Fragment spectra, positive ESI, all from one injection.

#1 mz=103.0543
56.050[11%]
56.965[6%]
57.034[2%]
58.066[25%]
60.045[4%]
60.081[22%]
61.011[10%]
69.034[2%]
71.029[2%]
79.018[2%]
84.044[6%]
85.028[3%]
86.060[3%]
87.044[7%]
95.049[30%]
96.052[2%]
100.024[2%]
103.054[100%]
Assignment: The ion is C8H7+. A better scan would help confirm this. tR 32 s.

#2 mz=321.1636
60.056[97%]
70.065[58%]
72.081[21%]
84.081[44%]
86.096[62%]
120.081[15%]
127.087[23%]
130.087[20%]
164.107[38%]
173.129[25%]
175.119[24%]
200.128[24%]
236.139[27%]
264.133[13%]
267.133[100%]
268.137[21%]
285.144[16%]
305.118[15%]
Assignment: Best ion formula, uncertain: C13H25N2O7+. This spectrum alone may not be enough to confirm it. tR 33 s.
Fragment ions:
  285.144 C13H21N2O5+ (loss of 2 H2O)
  267.133 C13H19N2O4+ (loss of 3 H2O)
  200.128 C10H18NO3+
  173.129 C8H17N2O2+
  164.107 C10H14NO+
  130.087 C6H12NO2+
  127.087 C6H11N2O+
  120.081 C8H10N+
  86.096 C5H12N+
  84.081 C5H10N+
  72.081 C4H10N+
  70.065 C4H8N+

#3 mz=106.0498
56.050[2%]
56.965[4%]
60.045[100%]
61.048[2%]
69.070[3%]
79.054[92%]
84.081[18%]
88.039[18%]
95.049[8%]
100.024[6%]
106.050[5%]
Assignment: [M+H]+ of C3H7NO3, probably SERINE, NC(CO)C(=O)O. Class: Carboxylic acids and derivatives. A better scan would help confirm this. tR 33 s.
Fragment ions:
  106.050 C3H8NO3+ (precursor)
  88.039 C3H6NO2+ (loss of H2O)
  60.045 C2H6NO+ (loss of CH2O2)
Candidates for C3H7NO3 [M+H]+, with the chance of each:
  SERINE, NC(CO)C(=O)O (0.79)
  something else (0.21)

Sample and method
Species: Mus musculus
Instrument: Q-Exactive
Study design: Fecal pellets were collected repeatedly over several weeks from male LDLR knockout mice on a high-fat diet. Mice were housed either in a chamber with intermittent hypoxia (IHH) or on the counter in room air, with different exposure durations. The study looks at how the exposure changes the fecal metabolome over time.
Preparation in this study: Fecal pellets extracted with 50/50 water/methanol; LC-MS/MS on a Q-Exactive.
Genotype: LDLR knockout
Time: collection 1
Cage: 10
Material: feces
Extract: 50/50 water/methanol
Treatment: intermittent hypoxia (IHH)
Medium: high-fat diet
Dose: 4 weeks
Setting: In chamber
Latitude and longitude as deposited: 32.84 N, 117.26 W
Dataset: Mouse Fecal Metabolites
